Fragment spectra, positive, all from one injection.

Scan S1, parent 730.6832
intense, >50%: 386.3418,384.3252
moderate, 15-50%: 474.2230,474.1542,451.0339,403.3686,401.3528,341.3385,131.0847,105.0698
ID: Low-mass fragments fit 131.0847 C10H11+, 105.0698 C8H9+. No confident formula. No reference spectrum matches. Eluted at 1.9 min.

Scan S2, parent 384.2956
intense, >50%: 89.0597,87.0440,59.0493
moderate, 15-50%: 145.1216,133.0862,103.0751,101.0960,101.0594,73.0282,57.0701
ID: Low-mass fragments fit 89.0597 C4H9O2+, 87.0440 C4H7O2+, 59.0493 C3H7O+. Often a marker: 89.0597 (polyethylene glycol unit); isomers are possible. No confident formula. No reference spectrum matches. Eluted at 1.9 min.

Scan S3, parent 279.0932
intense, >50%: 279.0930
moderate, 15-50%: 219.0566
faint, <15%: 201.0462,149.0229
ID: Neutral losses: C6H6 to 201.0462. Ion formula probably C18H16OP+. Eluted at 1.9 min.

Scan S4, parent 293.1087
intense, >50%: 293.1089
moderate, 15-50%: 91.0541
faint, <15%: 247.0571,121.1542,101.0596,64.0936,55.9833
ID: Ion formula probably C19H18OP+. This scan alone may not settle the call. Eluted at 1.9 min.

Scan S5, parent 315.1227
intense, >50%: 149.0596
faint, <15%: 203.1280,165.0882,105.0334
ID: [M+H]+ of C18H18O5, probably Diethylene glycol dibenzoate, O=C(OCCOCCOC(=O)c1ccccc1)c1ccccc1. Estimated probability 0.71. Eluted at 1.9 min.
Structure candidates for C18H18O5 [M+H]+, most likely first: Diethylene glycol dibenzoate, O=C(OCCOCCOC(=O)c1ccccc1)c1ccccc1: 0.71; not listed: 0.29

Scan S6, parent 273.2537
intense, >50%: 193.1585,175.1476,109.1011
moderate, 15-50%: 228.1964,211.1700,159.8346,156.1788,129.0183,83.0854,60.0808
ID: Neutral losses: C2H7N to 228.1964. Ion formula probably C15H33N2O2+. Another ion of the same compound would help confirm this. Some main peaks are unassigned, so the spectrum may be mixed. Eluted at 1.9 min.

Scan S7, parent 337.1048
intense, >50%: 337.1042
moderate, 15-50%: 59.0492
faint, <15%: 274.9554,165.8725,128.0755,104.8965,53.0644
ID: Ion formula probably C18H18NaO5+. Another ion of the same compound would help confirm this. Eluted at 1.9 min.

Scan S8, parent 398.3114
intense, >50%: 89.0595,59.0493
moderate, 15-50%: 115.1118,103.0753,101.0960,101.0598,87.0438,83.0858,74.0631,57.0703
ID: Fragment formulas: 101.0960 C6H13O+, 89.0595 C4H9O2+, 59.0493 C3H7O+. Ion C19H44NO7+, likely [M+NH4]+ of C19H40O7; structure open. Estimated probability 0.81. Eluted at 1.9 min.

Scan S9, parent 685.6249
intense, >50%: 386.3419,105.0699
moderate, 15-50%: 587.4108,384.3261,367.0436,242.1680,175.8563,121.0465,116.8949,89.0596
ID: Ion C44H81N2O3+, likely [M+H]+ of C44H80N2O3; structure open. Likely class: Fatty Acyls. This scan alone may not settle the call. Estimated probability 0.78. Eluted at 1.9 min.
Structure candidates for C44H80N2O3 [M+H]+, most likely first: CCCCCCCCCCCCCCCCCC(=O)NCc1cccc(CNC(=O)CCCCCCCCCCC(O)CCCCCC)c1: 0.22; not listed: 0.78

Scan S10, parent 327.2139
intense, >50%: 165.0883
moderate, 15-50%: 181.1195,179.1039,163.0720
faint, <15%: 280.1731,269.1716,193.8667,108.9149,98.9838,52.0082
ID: Ranked ion formulas (unconfirmed): C16H32NaO5+ (76% of fragment height). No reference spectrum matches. Eluted at 1.9 min.

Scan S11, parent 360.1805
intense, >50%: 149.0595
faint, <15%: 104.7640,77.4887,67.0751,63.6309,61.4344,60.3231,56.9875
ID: Ion formula probably C20H26NO5+. Estimated probability 0.80. Eluted at 2.0 min.

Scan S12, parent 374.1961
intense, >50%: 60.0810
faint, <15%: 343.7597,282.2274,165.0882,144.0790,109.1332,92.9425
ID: The ion is C21H28NO5+. This scan alone may not settle the call. Estimated probability 0.96. Eluted at 2.0 min.

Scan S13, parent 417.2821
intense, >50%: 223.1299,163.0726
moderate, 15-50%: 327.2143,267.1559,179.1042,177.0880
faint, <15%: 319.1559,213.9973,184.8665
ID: No confident formula. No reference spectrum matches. Eluted at 2.0 min.

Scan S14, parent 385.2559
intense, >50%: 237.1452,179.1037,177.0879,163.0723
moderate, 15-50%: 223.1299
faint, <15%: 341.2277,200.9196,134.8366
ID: Ranked ion formulas (unconfirmed): C19H38NaO6+ (89% of fragment height). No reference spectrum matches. Eluted at 2.0 min.

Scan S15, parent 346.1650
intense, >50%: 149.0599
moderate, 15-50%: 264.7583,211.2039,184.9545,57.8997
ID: Ion formula probably C19H24NO5+. Estimated probability 0.70. Eluted at 2.0 min.

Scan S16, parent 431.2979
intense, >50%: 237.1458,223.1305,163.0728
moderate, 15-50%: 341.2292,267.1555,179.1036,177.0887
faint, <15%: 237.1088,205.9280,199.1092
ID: No confident formula. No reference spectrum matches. Eluted at 2.0 min.

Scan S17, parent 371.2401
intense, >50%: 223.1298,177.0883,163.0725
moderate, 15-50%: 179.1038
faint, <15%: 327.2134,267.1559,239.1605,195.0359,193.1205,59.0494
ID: Low-mass fragments fit 59.0494 C3H7O+. Ranked ion formulas (unconfirmed): C18H36NaO6+ (85% of fragment height). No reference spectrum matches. Eluted at 2.0 min.

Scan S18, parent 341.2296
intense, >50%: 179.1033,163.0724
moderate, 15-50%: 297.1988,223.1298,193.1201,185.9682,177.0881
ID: No confident formula. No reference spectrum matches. Eluted at 2.1 min.

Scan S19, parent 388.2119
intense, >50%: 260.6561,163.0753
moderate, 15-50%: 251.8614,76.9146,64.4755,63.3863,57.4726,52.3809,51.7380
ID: Ion formula probably C22H30NO5+. Some main peaks are unassigned, so the spectrum may be mixed. Eluted at 2.1 min.

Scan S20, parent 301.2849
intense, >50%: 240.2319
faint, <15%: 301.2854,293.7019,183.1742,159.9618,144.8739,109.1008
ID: Likely lauramidopropyl dimethylamine oxide, CCCCCCCCCCCC(=O)NCCC[N+](C)(C)[O-] or a close isomer (C17H36N2O2, [M+H]+). Likely class: Fatty Acyls. Estimated probability 0.76. Eluted at 2.1 min.
Structure candidates for C17H36N2O2 [M+H]+, most likely first: lauramidopropyl dimethylamine oxide, CCCCCCCCCCCC(=O)NCCC[N+](C)(C)[O-]: 0.76; not listed: 0.24

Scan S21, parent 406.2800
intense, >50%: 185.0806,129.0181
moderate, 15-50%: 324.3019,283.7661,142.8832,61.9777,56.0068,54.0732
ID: Ion C20H40NO7+, likely [M+NH4]+ of C20H36O7; structure open. Likely class: Carboxylic acids and derivatives. This scan alone may not settle the call. Estimated probability 0.93. Eluted at 2.2 min.
Structure candidates for C20H36O7 [M+NH4]+, most likely first: CCCCCCOC(=O)C(O)(CC(=O)OCCCC)CC(=O)OCCCC: 0.25; CCCCCCOC(=O)CC(O)(CC(=O)OCCCC)C(=O)OCCCC (in silico): 0.13; tributyl 2-ethoxypropane-1,2,3-tricarboxylate, CCCCOC(=O)CC(CC(=O)OCCCC)(OCC)C(=O)OCCCC: 0.03; not listed: 0.59

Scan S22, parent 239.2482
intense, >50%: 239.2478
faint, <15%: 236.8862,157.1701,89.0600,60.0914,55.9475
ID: Ion formula probably C15H31N2+. Eluted at 2.2 min.

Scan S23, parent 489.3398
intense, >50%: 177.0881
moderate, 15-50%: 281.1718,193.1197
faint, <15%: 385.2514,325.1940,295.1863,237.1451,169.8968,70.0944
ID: No confident formula. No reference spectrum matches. Eluted at 2.3 min.

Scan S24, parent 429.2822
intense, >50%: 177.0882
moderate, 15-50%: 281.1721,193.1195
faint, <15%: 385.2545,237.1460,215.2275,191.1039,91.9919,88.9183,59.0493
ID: No confident formula. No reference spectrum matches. Eluted at 2.3 min.

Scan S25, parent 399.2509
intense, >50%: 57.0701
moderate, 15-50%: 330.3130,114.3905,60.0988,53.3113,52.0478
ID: Ion formula probably C18H40O7P+. This scan alone may not settle the call. Some main peaks are unassigned, so the spectrum may be mixed. Eluted at 2.6 min.

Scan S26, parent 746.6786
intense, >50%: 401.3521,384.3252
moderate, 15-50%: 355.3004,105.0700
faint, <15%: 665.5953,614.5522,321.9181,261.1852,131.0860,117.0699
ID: Low-mass fragments fit 131.0860 C10H11+, 117.0699 C9H9+, 105.0700 C8H9+. Ranked ion formulas (unconfirmed): C44H93NO5P+ (89% of fragment height). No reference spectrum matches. Eluted at 2.9 min.

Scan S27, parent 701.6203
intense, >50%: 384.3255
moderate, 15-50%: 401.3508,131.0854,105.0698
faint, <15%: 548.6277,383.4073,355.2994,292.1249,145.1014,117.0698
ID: Fragment formulas: 401.3508 C26H45N2O+, 384.3255 C26H42NO+, 355.2994 C25H39O+, 131.0854 C10H11+, 117.0698 C9H9+, 105.0698 C8H9+. [M+H]+ of C44H80N2O4; a weak lead is CCCCCCC(O)CCCCCCCCCCC(=O)NCc1cccc(CNC(=O)CCCCCCCCCCC(O)CCCCCC)c1 or something close to it. Estimated probability 0.51. Eluted at 3.3 min.
Structure candidates for C44H80N2O4 [M+H]+, most likely first: CCCCCCC(O)CCCCCCCCCCC(=O)NCc1cccc(CNC(=O)CCCCCCCCCCC(O)CCCCCC)c1: 0.51; not listed: 0.49

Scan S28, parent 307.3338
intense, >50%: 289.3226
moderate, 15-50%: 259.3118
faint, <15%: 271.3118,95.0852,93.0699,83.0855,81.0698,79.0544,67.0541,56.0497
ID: Neutral losses: H2O to 289.3226, 2 H2O to 271.3118. Low-mass fragments fit 56.0497 C3H6N+. No confident formula. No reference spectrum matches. Eluted at 3.4 min.

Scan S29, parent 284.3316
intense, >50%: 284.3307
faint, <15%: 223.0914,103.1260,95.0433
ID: Ion formula probably C19H42N+. Eluted at 3.5 min.

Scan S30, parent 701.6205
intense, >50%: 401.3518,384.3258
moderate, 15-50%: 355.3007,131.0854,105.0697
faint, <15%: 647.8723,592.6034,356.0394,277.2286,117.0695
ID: Fragment formulas: 401.3518 C26H45N2O+, 384.3258 C26H42NO+, 131.0854 C10H11+, 105.0697 C8H9+. Ion formula probably C44H81N2O4+. Estimated probability 0.67. Eluted at 4.1 min.
Structure candidates for C44H80N2O4 [M+H]+, most likely first: CCCCCCC(O)CCCCCCCCCCC(=O)NCc1cccc(CNC(=O)CCCCCCCCCCC(O)CCCCCC)c1: 0.53; not listed: 0.47

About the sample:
Sample origin: Homo sapiens
Mass spectrometer: Thermo Q Exactive Orbitrap
Preparation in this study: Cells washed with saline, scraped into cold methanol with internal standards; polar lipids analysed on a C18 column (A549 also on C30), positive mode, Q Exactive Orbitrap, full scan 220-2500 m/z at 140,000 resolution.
Run details: material: lung cancer cells; method: reversed phase C30, positive mode; genotype: wild type; time: 24 hours; strain: A549
Project: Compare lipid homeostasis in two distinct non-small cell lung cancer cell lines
